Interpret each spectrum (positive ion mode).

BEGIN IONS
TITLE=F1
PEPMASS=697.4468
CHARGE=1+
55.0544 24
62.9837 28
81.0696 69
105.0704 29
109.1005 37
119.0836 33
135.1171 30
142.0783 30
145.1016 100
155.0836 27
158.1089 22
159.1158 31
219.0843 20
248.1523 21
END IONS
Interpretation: Low-mass fragments fit 159.1158 C12H15+, 145.1016 C11H13+, 135.1171 C10H15+, 109.1005 C8H13+, 105.0704 C8H9+, 81.0696 C6H9+, 55.0544 C4H7+. No formula scored well. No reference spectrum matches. It comes off at 10.8 min.

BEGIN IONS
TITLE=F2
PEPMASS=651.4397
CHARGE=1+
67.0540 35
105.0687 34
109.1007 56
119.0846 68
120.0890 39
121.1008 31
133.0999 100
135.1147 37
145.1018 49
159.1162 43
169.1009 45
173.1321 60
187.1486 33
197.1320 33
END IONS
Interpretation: Low-mass fragments fit 173.1321 C13H17+, 169.1009 C13H13+, 159.1162 C12H15+, 133.0999 C10H13+, 119.0846 C9H11+, 109.1007 C8H13+, 105.0687 C8H9+, 67.0540 C5H7+. No formula scored well. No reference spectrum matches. It comes off at 10.9 min.

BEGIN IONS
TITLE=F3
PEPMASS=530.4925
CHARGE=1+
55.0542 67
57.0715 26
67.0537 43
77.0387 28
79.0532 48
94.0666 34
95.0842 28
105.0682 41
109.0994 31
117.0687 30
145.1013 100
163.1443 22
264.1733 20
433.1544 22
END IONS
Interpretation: Peaks explained: 145.1013 C11H13+, 117.0687 C9H9+, 79.0532 C6H7+, 77.0387 C6H5+, 67.0537 C5H7+, 55.0542 C4H7+. Ion formula probably C35H64NO2+. It comes off at 10.7 min.

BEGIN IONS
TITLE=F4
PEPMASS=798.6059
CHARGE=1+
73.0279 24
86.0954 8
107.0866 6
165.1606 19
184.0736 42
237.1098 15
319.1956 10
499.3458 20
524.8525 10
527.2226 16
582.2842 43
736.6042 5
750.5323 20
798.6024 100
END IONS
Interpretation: Low-mass fragments fit 86.0954 C5H12N+, 73.0279 C3H5O2+. No formula scored well. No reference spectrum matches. It comes off at 10.9 min.

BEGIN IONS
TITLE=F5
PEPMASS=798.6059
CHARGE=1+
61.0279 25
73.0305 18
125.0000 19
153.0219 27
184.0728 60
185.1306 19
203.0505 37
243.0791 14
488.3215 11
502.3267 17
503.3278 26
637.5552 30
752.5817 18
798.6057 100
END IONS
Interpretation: Low-mass fragments fit 61.0279 C2H5O2+. No formula scored well. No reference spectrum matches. It comes off at 10.8 min.

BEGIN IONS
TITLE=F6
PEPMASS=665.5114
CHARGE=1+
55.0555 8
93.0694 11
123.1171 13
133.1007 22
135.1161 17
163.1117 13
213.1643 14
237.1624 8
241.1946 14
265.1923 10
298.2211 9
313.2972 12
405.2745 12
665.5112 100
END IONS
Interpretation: Low-mass fragments fit 163.1117 C11H15O+, 135.1161 C10H15+, 133.1007 C10H13+, 123.1171 C9H15+, 93.0694 C7H9+. No formula scored well. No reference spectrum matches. It comes off at 10.8 min.

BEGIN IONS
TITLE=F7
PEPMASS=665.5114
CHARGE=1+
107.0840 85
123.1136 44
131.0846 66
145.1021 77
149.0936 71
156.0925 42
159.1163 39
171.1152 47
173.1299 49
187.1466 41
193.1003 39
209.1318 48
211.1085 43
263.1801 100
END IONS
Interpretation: Low-mass fragments fit 159.1163 C12H15+, 131.0846 C10H11+. No formula scored well. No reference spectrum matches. It comes off at 10.7 min.

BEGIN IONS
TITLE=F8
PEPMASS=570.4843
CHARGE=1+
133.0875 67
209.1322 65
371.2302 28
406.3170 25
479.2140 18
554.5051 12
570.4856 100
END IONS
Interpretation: A weak lead: Cer 35:3;O2, C35H65NO3, [M+Na]+. This ion alone may not settle the call. It comes off at 10.8 min.

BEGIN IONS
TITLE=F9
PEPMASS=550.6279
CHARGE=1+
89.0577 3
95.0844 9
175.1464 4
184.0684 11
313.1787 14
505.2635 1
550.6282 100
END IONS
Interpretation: Ion formula probably C38H80N+. It comes off at 10.8 min.

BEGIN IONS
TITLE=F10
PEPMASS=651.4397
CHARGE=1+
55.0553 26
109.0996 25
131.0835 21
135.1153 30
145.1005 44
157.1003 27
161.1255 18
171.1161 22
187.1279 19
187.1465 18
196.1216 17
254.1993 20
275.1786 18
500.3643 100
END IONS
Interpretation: Low-mass fragments fit 171.1161 C13H15+, 157.1003 C12H13+, 145.1005 C11H13+. No formula scored well. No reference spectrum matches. It comes off at 10.9 min.

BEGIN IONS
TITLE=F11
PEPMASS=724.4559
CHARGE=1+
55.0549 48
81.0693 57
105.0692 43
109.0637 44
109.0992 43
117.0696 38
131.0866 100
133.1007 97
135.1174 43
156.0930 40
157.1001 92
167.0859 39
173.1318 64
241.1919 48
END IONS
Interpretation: Low-mass fragments fit 173.1318 C13H17+, 167.0859 C13H11+, 157.1001 C12H13+, 135.1174 C10H15+, 133.1007 C10H13+, 105.0692 C8H9+, 81.0693 C6H9+, 55.0549 C4H7+. No formula scored well. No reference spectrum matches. It comes off at 10.8 min.

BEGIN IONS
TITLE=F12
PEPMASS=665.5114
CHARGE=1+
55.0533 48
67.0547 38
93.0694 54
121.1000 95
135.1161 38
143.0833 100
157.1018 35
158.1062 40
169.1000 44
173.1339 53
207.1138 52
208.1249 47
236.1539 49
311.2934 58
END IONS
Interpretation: Low-mass fragments fit 169.1000 C13H13+, 135.1161 C10H15+, 121.1000 C9H13+, 93.0694 C7H9+, 67.0547 C5H7+, 55.0533 C4H7+. No formula scored well. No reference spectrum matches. It comes off at 10.8 min.

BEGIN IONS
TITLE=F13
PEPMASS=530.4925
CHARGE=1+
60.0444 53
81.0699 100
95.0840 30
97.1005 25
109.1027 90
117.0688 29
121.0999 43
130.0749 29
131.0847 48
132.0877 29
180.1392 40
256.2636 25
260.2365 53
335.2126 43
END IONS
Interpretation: Peaks explained: 260.2365 C18H30N+, 131.0847 C10H11+, 121.0999 C9H13+, 117.0688 C9H9+, 81.0699 C6H9+, 60.0444 C2H6NO+. Ion formula probably C35H64NO2+. It comes off at 10.7 min.

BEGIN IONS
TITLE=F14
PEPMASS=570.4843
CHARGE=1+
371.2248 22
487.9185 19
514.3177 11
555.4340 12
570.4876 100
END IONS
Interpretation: Ion formula probably C35H65NNaO3+. This ion alone may not settle the call. It comes off at 10.7 min.

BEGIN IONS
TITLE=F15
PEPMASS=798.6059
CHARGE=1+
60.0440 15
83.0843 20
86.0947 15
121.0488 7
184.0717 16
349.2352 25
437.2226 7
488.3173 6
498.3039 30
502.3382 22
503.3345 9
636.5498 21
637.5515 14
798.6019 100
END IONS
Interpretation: Neutral losses: C6H10O5 to 636.5498. Low-mass fragments fit 83.0843 C6H11+, 60.0440 C2H6NO+. No formula scored well. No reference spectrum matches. It comes off at 10.8 min.

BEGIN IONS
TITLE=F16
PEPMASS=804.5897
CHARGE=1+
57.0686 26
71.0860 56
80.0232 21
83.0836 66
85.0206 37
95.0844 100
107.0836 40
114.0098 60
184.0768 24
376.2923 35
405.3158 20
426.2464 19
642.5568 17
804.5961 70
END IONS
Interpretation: Low-mass fragments fit 95.0844 C7H11+, 80.0232 C3H2N3+, 71.0860 C5H11+. No formula scored well. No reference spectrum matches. It comes off at 10.8 min.

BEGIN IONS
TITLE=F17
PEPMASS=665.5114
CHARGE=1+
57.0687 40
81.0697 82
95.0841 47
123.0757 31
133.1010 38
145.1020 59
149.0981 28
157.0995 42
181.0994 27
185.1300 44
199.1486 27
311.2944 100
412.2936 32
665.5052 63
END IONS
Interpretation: Low-mass fragments fit 133.1010 C10H13+, 81.0697 C6H9+. No formula scored well. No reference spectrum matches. It comes off at 10.7 min.

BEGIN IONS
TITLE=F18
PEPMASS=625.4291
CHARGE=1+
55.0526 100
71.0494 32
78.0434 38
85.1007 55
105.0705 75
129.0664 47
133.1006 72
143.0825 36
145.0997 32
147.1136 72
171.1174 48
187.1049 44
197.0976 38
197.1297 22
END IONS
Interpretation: Low-mass fragments fit 133.1006 C10H13+, 105.0705 C8H9+, 85.1007 C6H13+, 71.0494 C4H7O+. No formula scored well. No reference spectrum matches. It comes off at 10.8 min.

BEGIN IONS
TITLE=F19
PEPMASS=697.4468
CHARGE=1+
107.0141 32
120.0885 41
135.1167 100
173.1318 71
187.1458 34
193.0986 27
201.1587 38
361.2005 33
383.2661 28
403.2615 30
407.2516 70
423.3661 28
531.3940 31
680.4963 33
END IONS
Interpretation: Low-mass fragments fit 173.1318 C13H17+, 135.1167 C10H15+. No formula scored well. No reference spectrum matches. It comes off at 10.9 min.

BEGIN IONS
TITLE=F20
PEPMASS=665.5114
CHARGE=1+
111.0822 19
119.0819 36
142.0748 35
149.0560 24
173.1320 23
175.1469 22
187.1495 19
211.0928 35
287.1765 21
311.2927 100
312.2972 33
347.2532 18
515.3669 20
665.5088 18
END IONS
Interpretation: Low-mass fragments fit 173.1320 C13H17+. No formula scored well. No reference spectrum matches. It comes off at 10.8 min.

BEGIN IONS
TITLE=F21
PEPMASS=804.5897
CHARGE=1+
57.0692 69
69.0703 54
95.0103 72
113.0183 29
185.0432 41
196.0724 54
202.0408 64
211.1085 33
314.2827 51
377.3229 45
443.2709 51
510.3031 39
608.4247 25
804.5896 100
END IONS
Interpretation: Ion formula probably C45H84NNaO7P+. It comes off at 10.9 min.

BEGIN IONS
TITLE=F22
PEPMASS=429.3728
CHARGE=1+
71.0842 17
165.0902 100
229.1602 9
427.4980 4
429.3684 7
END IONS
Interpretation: Ion formula probably C29H49O2+. It comes off at 10.9 min.

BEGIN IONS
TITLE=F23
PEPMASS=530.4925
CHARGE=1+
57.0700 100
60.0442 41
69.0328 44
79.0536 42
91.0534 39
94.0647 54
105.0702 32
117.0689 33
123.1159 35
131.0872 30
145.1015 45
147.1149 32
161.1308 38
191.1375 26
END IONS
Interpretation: Fragment formulas: 145.1015 C11H13+, 123.1159 C9H15+, 91.0534 C7H7+, 79.0536 C6H7+, 69.0328 C4H5O+, 57.0700 C4H9+. Ion formula probably C35H64NO2+. It comes off at 10.7 min.

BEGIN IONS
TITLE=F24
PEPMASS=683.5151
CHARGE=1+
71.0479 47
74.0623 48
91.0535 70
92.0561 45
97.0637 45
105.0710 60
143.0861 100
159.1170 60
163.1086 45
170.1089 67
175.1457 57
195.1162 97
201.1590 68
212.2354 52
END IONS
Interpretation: Low-mass fragments fit 159.1170 C12H15+, 91.0535 C7H7+. No formula scored well. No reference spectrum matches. It comes off at 10.7 min.

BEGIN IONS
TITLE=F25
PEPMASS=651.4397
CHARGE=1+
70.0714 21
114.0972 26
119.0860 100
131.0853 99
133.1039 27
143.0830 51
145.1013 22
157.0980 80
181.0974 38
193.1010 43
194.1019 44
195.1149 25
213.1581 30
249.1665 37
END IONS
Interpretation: Low-mass fragments fit 145.1013 C11H13+, 131.0853 C10H11+, 119.0860 C9H11+. No formula scored well. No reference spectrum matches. It comes off at 11.0 min.

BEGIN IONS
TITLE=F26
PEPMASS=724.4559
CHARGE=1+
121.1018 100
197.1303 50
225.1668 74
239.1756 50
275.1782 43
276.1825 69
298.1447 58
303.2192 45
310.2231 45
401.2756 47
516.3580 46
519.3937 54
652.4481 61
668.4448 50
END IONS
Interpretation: No formula scored well. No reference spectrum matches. It comes off at 10.8 min.

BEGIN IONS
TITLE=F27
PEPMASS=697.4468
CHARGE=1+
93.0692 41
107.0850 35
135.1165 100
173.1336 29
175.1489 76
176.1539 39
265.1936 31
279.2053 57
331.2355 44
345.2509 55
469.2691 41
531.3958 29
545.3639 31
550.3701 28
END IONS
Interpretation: Peaks explained: 345.2509 C21H33N2O2+, 331.2355 C20H31N2O2+, 279.2053 C16H27N2O2+, 135.1165 C10H15+, 107.0850 C8H11+, 93.0692 C7H9+. Ion formula probably C46H57N4O2+. It comes off at 10.8 min.

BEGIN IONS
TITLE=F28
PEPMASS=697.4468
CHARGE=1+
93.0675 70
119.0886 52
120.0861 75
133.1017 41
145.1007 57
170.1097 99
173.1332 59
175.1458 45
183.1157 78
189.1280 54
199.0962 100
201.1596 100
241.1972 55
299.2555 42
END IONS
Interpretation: Low-mass fragments fit 145.1007 C11H13+, 133.1017 C10H13+. No formula scored well. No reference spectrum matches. It comes off at 10.9 min.

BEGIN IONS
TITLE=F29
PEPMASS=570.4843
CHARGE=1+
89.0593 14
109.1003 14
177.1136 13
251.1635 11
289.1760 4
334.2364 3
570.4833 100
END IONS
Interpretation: Ion formula probably C35H65NNaO3+. This ion alone may not settle the call. It comes off at 10.7 min.

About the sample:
Source: Tunicata
Instrument: 6545 Q-TOF LC/MS
Preparation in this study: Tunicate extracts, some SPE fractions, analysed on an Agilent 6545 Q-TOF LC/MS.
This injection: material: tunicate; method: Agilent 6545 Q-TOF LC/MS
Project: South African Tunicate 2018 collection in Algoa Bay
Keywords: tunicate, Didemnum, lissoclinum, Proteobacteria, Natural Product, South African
